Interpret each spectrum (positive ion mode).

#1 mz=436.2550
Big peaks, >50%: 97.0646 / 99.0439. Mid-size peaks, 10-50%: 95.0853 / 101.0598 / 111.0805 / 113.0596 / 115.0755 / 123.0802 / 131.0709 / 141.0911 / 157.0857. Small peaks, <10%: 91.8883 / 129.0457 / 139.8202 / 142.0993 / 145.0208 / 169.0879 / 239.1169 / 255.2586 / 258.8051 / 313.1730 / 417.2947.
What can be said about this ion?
Likely formula C20H34O9 ([M+NH4]+, ion C20H38NO9+). A better scan would help confirm this. Estimated probability 0.74. Elutes at 3.4 min.
Peak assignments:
95.0853 C7H11+
97.0646 C6H9O+
99.0439 C5H7O2+
101.0598 C5H9O2+
111.0805 C7H11O+
113.0596 C6H9O2+
115.0755 C6H11O2+
123.0802 C8H11O+
131.0709 C6H11O3+
141.0911 C8H13O2+
157.0857 C8H13O3+

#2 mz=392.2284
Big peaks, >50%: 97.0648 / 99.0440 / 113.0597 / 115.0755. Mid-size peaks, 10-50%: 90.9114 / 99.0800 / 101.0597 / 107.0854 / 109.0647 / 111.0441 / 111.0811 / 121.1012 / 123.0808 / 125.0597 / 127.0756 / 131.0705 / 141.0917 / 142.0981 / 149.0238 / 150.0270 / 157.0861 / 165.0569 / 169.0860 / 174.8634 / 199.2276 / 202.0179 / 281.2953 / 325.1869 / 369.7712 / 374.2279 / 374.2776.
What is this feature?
Ion formula probably C18H34NO8+. Estimated probability 0.64. Elutes at 3.4 min.
Peak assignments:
97.0648 C6H9O+
99.0440 C5H7O2+
99.0800 C6H11O+
101.0597 C5H9O2+
107.0854 C8H11+
109.0647 C7H9O+
111.0441 C6H7O2+
111.0811 C7H11O+
113.0597 C6H9O2+
115.0755 C6H11O2+
121.1012 C9H13+
123.0808 C8H11O+
125.0597 C7H9O2+
127.0756 C7H11O2+
131.0705 C6H11O3+
141.0917 C8H13O2+
149.0238 C8H5O3+
157.0861 C8H13O3+
165.0569 C12H7N+•
169.0860 C9H13O3+
325.1869 C14H29O8+

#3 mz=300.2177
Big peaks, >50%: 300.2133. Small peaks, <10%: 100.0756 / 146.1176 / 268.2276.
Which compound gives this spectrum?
Ion formula probably C16H30NO4+. Estimated probability 0.59. Elutes at 3.4 min.
Peak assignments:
100.0756 C5H10NO+
146.1176 C7H16NO2+

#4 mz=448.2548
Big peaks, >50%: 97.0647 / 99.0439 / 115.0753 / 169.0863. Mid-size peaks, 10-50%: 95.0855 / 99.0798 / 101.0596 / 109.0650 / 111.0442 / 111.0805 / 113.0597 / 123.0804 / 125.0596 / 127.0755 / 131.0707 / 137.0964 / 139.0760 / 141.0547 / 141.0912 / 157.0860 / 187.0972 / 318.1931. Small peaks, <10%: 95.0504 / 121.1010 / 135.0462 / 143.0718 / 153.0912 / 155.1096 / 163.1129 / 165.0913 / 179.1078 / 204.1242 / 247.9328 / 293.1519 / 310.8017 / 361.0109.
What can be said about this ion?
Ion formula probably C21H38NO9+. Estimated probability 0.59. Elutes at 3.4 min.
Peak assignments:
95.0855 C7H11+
97.0647 C6H9O+
99.0439 C5H7O2+
99.0798 C6H11O+
101.0596 C5H9O2+
109.0650 C7H9O+
111.0442 C6H7O2+
111.0805 C7H11O+
113.0597 C6H9O2+
115.0753 C6H11O2+
121.1010 C9H13+
123.0804 C8H11O+
125.0596 C7H9O2+
127.0755 C7H11O2+
131.0707 C6H11O3+
137.0964 C9H13O+
139.0760 C8H11O2+
141.0547 C7H9O3+
141.0912 C8H13O2+
153.0912 C9H13O2+
157.0860 C8H13O3+
163.1129 C11H15O+
165.0913 C10H13O2+
169.0863 C9H13O3+
179.1078 C11H15O2+
187.0972 C9H15O4+
204.1242 C9H18NO4+

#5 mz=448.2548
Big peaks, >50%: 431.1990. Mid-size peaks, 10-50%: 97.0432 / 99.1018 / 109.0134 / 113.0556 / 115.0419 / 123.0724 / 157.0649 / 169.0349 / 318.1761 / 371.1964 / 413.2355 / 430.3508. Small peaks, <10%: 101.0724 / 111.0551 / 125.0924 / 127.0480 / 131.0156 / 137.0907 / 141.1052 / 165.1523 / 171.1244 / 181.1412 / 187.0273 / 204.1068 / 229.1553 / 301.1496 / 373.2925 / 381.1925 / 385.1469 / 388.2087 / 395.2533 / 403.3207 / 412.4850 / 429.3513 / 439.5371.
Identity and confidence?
Ion formula probably C21H38NO9+. A better scan would help confirm this. Much of the strong signal is not assigned to this ion. Elutes at 3.4 min.

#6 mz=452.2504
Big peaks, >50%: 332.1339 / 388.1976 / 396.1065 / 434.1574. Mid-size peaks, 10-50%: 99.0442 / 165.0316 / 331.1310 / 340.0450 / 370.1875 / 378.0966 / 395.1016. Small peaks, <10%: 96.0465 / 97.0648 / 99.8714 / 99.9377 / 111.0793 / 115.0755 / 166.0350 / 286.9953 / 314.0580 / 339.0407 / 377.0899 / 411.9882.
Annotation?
By mass alone: 115.0755 C6H11O2+, 99.0442 C5H7O2+, 97.0648 C6H9O+. Elutes at 3.4 min.

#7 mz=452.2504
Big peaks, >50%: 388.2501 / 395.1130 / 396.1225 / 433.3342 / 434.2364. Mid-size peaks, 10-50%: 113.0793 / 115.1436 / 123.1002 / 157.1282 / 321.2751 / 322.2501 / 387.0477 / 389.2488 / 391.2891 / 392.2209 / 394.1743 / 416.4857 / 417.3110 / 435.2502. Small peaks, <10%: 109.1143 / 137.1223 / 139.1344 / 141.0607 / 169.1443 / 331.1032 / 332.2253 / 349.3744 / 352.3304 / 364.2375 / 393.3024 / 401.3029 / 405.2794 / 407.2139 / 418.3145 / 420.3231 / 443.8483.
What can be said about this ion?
By mass alone: 169.1443 C8H17N4+. Elutes at 3.5 min.

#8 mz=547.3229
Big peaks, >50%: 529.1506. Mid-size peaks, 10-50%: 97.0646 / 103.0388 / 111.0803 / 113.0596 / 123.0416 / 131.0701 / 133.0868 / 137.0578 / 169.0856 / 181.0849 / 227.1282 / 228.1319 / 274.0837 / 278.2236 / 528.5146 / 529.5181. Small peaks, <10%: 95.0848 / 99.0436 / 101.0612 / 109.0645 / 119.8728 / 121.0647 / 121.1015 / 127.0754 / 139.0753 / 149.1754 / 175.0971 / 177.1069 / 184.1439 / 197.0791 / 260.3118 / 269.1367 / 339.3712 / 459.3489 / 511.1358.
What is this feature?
By mass alone: 127.0754 C7H11O2+, 121.1015 C9H13+, 121.0647 C8H9O+, 103.0388 C4H7O3+. Elutes at 3.5 min.

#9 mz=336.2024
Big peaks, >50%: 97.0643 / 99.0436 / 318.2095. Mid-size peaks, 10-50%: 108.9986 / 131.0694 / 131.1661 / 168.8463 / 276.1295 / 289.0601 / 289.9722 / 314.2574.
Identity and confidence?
Ion formula probably C15H30NO7+. This ion alone may not settle the call. Elutes at 3.5 min.

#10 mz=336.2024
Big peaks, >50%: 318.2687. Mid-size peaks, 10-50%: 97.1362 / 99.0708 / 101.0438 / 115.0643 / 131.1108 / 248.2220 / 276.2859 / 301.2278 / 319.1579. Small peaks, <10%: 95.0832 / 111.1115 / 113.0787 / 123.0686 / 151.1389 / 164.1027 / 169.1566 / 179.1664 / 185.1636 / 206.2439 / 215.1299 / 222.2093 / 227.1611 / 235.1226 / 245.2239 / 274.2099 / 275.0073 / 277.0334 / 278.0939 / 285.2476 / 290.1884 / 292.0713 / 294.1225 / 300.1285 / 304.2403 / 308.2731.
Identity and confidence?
Ion formula probably C15H30NO7+. A better scan would help confirm this. Much of the strong signal is not assigned to this ion. Elutes at 3.5 min.

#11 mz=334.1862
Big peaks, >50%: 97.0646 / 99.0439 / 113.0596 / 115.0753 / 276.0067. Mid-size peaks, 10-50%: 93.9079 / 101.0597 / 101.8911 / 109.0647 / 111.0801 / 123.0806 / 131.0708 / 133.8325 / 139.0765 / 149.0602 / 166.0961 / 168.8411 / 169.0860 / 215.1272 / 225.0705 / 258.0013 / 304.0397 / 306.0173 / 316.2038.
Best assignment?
Likely formula C15H24O7 ([M+NH4]+, ion C15H28NO7+). A better scan would help confirm this. Estimated probability 0.75. Elutes at 3.5 min.
Peak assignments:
97.0646 C6H9O+
99.0439 C5H7O2+
101.0597 C5H9O2+
109.0647 C7H9O+
111.0801 C7H11O+
113.0596 C6H9O2+
115.0753 C6H11O2+
123.0806 C8H11O+
131.0708 C6H11O3+
139.0765 C8H11O2+
149.0602 C9H9O2+
169.0860 C9H13O3+
215.1272 C11H19O4+

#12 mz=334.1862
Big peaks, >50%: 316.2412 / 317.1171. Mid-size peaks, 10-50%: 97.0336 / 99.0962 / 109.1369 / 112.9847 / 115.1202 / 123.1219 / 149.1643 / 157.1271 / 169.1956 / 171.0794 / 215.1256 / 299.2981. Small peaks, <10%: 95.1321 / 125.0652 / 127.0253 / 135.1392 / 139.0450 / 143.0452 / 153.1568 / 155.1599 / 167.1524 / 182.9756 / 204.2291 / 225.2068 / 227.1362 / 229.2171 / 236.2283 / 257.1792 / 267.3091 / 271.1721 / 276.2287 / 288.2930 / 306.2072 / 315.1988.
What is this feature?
Composition C15H28NO7+; not identified further. A better scan would help confirm this. Much of the strong signal is not assigned to this ion. Elutes at 3.5 min.

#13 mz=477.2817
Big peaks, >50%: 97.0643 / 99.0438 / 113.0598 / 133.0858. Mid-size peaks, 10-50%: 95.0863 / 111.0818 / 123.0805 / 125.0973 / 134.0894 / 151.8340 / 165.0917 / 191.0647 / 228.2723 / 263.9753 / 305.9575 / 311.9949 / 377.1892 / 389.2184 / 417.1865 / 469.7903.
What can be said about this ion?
By mass alone: 165.0917 C10H13O2+, 133.0858 C6H13O3+, 123.0805 C8H11O+, 113.0598 C6H9O2+, 95.0863 C7H11+. Elutes at 3.5 min.

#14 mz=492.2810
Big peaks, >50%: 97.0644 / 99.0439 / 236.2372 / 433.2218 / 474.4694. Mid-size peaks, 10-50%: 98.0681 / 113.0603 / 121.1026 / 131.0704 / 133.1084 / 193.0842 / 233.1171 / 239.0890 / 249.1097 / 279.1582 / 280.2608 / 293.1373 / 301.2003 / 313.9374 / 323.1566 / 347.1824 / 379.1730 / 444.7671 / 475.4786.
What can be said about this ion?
Composition C23H42NO10+; not identified further. A better scan would help confirm this. Elutes at 3.6 min.

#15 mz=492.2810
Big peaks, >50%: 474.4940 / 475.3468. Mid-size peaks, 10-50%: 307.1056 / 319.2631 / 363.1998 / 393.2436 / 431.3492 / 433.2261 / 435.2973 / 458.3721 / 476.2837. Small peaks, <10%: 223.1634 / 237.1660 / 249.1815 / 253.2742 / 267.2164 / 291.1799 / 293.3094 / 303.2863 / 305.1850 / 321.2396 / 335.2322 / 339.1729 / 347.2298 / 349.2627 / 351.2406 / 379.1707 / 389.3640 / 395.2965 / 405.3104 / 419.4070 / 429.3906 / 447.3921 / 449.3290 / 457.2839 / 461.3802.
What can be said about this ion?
Composition C23H42NO10+; not identified further. A better scan would help confirm this. Much of the strong signal is not assigned to this ion. Elutes at 3.6 min.

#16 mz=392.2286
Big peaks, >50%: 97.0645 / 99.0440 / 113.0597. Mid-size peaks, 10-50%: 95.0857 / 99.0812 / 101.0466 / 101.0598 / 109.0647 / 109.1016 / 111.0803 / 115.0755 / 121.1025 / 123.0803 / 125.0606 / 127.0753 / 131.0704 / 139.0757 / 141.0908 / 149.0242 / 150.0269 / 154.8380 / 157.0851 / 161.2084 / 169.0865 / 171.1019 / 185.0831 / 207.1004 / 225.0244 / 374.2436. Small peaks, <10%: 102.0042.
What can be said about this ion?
Ion formula probably C18H34NO8+. Estimated probability 0.64. Elutes at 3.6 min.
Peak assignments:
95.0857 C7H11+
97.0645 C6H9O+
99.0440 C5H7O2+
99.0812 C6H11O+
101.0598 C5H9O2+
109.0647 C7H9O+
109.1016 C8H13+
111.0803 C7H11O+
113.0597 C6H9O2+
115.0755 C6H11O2+
123.0803 C8H11O+
125.0606 C7H9O2+
127.0753 C7H11O2+
131.0704 C6H11O3+
139.0757 C8H11O2+
141.0908 C8H13O2+
149.0242 C8H5O3+
157.0851 C8H13O3+
169.0865 C9H13O3+
171.1019 C9H15O3+
185.0831 C12H11NO+•

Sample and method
Organism: Homo sapiens
Acquired on: LTQ Velos ETD
Material: blood plasma
Method: LC-MS/MS lipidomics positive mode
Clinical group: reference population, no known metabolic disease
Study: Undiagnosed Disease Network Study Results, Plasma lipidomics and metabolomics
